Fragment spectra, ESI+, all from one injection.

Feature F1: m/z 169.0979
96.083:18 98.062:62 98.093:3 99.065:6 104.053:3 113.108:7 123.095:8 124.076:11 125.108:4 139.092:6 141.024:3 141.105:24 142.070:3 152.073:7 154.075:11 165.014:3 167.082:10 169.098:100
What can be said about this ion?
The ion is C8H13N2O2+. A better scan would help confirm this. Retention 187 s.

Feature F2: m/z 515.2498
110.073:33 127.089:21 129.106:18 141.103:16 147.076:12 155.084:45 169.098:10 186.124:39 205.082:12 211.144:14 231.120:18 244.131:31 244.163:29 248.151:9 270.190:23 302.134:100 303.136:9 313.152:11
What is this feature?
Small ions: 147.076 C5H11N2O3+. Retention 189 s.

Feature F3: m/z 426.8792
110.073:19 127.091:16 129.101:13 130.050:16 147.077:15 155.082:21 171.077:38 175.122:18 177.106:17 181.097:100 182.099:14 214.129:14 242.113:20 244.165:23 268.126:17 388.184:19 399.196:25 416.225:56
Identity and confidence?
Small ions: 147.077 C5H11N2O3+. Retention 179 s.

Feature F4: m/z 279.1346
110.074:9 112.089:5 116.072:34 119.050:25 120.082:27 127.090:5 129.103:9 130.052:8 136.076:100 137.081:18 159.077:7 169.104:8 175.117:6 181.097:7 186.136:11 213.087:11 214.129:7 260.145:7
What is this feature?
Tentatively tyrosyl-proline, NC(Cc1ccc(O)cc1)C(=O)N1CCCC1C(=O)O or a related isomer (C14H18N2O4, [M+H]+). Likely class: Carboxylic acids and derivatives. Estimated probability 0.52. Retention 178 s.
Structure candidates for C14H18N2O4 [M+H]+, most likely first: tyrosyl-proline, NC(Cc1ccc(O)cc1)C(=O)N1CCCC1C(=O)O 0.52; other 0.48
Peak formulas, by exact mass: 213.087 C9H13N2O4+; 181.097 C9H13N2O2+; 159.077 C6H11N2O3+; 136.076 C8H10NO+; 129.103 C6H13N2O+; 119.050 C8H7O+; 116.072 C5H10NO2+

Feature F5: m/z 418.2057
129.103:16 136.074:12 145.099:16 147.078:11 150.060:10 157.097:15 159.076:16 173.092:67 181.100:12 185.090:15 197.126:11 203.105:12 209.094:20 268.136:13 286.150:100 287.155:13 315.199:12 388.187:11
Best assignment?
No confident match or formula. Retention 192 s.

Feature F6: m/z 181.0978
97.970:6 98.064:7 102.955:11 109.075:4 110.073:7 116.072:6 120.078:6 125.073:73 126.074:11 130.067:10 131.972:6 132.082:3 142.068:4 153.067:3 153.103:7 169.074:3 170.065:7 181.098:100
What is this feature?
Best ion formula, uncertain: C9H13N2O2+. A better scan would help confirm this. Some main peaks are unassigned, so the spectrum may be mixed. Retention 176 s.

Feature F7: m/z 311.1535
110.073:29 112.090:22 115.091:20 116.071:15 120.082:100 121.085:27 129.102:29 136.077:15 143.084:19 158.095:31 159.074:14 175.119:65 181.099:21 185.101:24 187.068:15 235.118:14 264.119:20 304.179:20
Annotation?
Small ions: 136.077 C8H10NO+, 120.082 C8H10N+, 116.071 C5H10NO2+. Possible markers: 136.077 (tyrosine immonium), 120.082 (phenylalanine immonium). Retention 180 s.

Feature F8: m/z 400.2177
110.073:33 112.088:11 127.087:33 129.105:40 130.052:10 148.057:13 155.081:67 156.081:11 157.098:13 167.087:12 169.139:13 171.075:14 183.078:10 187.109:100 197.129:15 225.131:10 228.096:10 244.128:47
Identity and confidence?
Ion C17H30N5O6+, likely [M+H]+ of C17H29N5O6; structure open. Estimated probability 0.82. Retention 181 s.
Peak formulas, by exact mass: 244.128 C5H18N5O6+; 197.129 C10H17N2O2+; 187.109 C8H15N2O3+; 183.078 C8H11N2O3+; 167.087 C13H11+; 157.098 C7H13N2O2+; 156.081 C11H10N+; 155.081 C7H11N2O2+; 127.087 C6H11N2O+; 112.088 C5H10N3+

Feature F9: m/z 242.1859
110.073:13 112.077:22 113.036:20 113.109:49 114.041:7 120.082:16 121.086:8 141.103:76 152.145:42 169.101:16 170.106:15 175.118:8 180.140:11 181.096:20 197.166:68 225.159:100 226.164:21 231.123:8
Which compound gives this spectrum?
Best ion formula, uncertain: C12H24N3O2+. The call may need more than this one scan. Estimated probability 0.70. Retention 191 s.
Structure candidates for C12H23N3O2 [M+H]+, most likely first: 3-(4-aminobutyl)-6-(2-methylpropyl)piperazine-2,5-dione, CC(C)CC1NC(=O)C(CCCCN)NC1=O 0.14; other 0.86
Peak formulas, by exact mass: 225.159 C12H21N2O2+; 197.166 C11H21N2O+; 180.140 C11H18NO+; 141.103 C7H13N2O+

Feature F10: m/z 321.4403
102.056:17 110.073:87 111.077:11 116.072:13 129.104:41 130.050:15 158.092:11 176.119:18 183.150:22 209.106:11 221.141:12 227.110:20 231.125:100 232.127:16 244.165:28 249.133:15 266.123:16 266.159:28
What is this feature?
Small ions: 116.072 C5H10NO2+, 102.056 C4H8NO2+. Retention 198 s.

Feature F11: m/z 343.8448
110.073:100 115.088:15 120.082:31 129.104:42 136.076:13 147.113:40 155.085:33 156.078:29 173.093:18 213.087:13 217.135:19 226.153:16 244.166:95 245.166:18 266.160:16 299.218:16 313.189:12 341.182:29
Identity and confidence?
Small ions: 120.082 C8H10N+, 115.088 C5H11N2O+. Possible markers: 120.082 (phenylalanine immonium). Retention 197 s.

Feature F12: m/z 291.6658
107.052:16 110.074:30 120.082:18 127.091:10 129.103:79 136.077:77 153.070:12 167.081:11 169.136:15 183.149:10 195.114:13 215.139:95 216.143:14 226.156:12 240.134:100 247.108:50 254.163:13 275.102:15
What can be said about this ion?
No annotation. Retention 184 s.

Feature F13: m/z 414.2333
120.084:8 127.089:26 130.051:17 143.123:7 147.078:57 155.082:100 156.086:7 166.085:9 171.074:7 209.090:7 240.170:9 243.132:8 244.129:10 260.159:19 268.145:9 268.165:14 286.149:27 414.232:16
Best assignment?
Tentatively CC(C)CC(NC(=O)CNC(=O)C1CCCN1)C(=O)NC(CCC(N)=O)C(=O)O or a related isomer (C18H31N5O6, [M+H]+). Likely class: Polypeptides. Estimated probability 0.51. Retention 193 s.
Structure candidates for C18H31N5O6 [M+H]+, most likely first: CC(C)CC(NC(=O)CNC(=O)C1CCCN1)C(=O)NC(CCC(N)=O)C(=O)O 0.19; CCC(C)C(NC(=O)CNC(=O)C1CCCN1)C(=O)NC(CCC(N)=O)C(=O)O (in silico) 0.05; other 0.76
Peak formulas, by exact mass: 268.165 C13H22N3O3+; 268.145 C16H18N3O+; 243.132 C6H19N4O6+; 240.170 C12H22N3O2+; 209.090 C5H13N4O5+; 155.082 C7H11N2O2+; 130.051 C5H8NO3+

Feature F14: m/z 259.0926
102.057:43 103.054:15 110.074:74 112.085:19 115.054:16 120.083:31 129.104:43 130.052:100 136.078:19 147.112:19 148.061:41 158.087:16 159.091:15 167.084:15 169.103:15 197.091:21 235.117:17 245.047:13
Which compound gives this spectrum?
The ion is C10H15N2O6+. A better scan would help confirm this. Retention 201 s.

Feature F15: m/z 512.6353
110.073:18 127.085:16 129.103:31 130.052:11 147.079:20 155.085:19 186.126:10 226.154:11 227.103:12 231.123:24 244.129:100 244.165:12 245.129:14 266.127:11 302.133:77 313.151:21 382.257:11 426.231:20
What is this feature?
Small ions: 129.103 C6H13N2O+. Retention 192 s.

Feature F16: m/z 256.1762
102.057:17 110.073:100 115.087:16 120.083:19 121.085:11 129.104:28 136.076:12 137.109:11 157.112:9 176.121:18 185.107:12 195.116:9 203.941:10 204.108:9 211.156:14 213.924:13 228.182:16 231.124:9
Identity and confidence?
Losses from the precursor: CO to 228.182, CH3NO to 211.156. Small ions: 115.087 C5H11N2O+. Retention 181 s.

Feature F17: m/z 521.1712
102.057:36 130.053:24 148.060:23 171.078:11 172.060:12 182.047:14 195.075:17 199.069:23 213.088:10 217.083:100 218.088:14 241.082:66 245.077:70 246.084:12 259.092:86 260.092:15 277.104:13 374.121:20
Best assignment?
Ion C19H29N4O13+, likely [M+H]+ of C19H28N4O13; structure open. Estimated probability 0.83. Retention 192 s.
Structure candidates for C19H28N4O13 [M+H]+, most likely first: NC(CC(=O)O)C(=O)NC(CCC(=O)O)C(=O)NC(CCC(=O)O)C(=O)NC(CCC(=O)O)C(=O)O (in silico) 0.09; NC(CC(=O)O)C(=O)NC(CCC(=O)O)C(=O)NC(CCC(=O)NC(CCC(=O)O)C(=O)O)C(=O)O (in silico) 0.03; other 0.88
Peak formulas, by exact mass: 374.121 C14H20N3O9+; 277.104 C10H17N2O7+; 260.092 C14H14NO4+; 259.092 C10H15N2O6+; 246.084 C6H16NO9+; 245.077 C9H13N2O6+; 241.082 C10H13N2O5+; 217.083 C8H13N2O5+; 213.088 C9H13N2O4+; 182.047 C11H6N2O+•; 172.060 C5H8N4O3+•; 171.078 C7H11N2O3+; 148.060 C5H10NO4+; 130.053 C8H6N2+•

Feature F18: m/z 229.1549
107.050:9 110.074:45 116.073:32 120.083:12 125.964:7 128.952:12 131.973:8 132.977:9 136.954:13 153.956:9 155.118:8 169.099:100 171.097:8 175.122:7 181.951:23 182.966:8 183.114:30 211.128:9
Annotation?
Ion C11H21N2O3+, likely [M+H]+ of C11H20N2O3; structure open. A better scan would help confirm this. Estimated probability 0.72. Retention 188 s.
Peak formulas, by exact mass: 183.114 C9H15N2O2+; 169.099 C8H13N2O2+; 155.118 C8H15N2O+; 107.050 C7H7O+

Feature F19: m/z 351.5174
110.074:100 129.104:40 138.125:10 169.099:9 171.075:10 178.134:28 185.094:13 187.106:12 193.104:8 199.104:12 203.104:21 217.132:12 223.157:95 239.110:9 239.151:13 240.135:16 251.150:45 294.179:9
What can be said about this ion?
Small ions: 129.104 C6H13N2O+. Retention 195 s.

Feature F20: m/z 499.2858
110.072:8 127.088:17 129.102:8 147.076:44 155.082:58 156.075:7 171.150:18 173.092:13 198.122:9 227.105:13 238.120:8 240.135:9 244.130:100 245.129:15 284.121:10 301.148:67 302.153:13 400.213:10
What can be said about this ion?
Ion C22H39N6O7+, likely [M+H]+ of C22H38N6O7; structure open. Likely class: Polypeptides. Estimated probability 0.82. Retention 191 s.
Structure candidates for C22H38N6O7 [M+H]+, most likely first: CC(C)C(N)C(=O)NC(C(=O)NCC(=O)N1CCCC1C(=O)NC(CCC(N)=O)C(=O)O)C(C)C (in silico) 0.17; other 0.83
Peak formulas, by exact mass: 301.148 C7H21N6O7+; 284.121 C7H18N5O7+; 245.129 C14H17N2O2+; 244.130 C10H18N3O4+; 240.135 C11H18N3O3+; 238.120 C11H16N3O3+; 173.092 C7H13N2O3+; 171.150 C9H19N2O+; 155.082 C7H11N2O2+; 129.102 C6H13N2O+; 127.088 C6H11N2O+; 110.072 C5H8N3+

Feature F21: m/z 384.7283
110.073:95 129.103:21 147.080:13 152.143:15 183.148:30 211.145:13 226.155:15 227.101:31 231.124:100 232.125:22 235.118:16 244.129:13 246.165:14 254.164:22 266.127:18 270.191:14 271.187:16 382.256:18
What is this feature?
Small ions: 152.143 C10H18N+, 129.103 C6H13N2O+. Retention 191 s.

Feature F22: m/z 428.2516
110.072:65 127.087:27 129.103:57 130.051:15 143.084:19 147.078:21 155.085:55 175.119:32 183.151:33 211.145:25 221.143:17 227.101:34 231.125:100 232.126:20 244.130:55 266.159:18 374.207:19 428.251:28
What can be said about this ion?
Small ions: 130.051 C5H8NO3+, 129.103 C6H13N2O+. Retention 199 s.

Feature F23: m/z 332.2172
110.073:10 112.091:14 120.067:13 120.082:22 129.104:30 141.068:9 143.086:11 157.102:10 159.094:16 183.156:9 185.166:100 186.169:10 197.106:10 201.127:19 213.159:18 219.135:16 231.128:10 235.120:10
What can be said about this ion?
Best ion formula, uncertain: C15H30N3O5+. Estimated probability 0.59. Retention 184 s.
Peak formulas, by exact mass: 235.120 C13H17NO3+•; 231.128 C14H17NO2+•; 219.135 C9H19N2O4+; 201.127 C12H15N3+•; 185.166 C10H21N2O+; 157.102 C12H13+; 143.086 C11H11+; 120.082 C8H10N+; 120.067 C4H10NO3+

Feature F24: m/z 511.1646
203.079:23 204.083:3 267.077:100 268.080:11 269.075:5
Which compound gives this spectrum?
Best ion formula, uncertain: C20H32N4NaO6S2+. Likely class: Carboxylic acids and derivatives. Estimated probability 0.88. Retention 176 s.

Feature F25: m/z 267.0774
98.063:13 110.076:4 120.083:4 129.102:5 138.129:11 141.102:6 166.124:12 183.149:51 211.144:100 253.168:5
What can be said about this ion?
Best ion formula, uncertain: C10H16N2NaO3S+. Another ion of the same compound would help confirm this. Some main peaks are unassigned, so the spectrum may be mixed. Retention 185 s.

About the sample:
Source: Cutibacterium acnes
MS platform: maXis
Study design: Cutibacterium acnes and Staphylococcus aureus were grown alone and together in BHI liquid medium under anaerobic conditions for 3-5 days. Culture supernatants were extracted with XAD16 resin to compare the metabolites of monocultures and cocultures. Medium blanks, solvent blanks and a standard mix were also run.
Preparation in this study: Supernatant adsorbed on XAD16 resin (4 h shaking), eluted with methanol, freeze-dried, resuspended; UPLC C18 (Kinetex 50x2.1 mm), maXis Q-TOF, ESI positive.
Treatment: monoculture
Material: culture supernatant XAD16 extract
Setting: anaerobic culture
Method: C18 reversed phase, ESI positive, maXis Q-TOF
Strain: KPA171202
Medium: BHI liquid medium
Data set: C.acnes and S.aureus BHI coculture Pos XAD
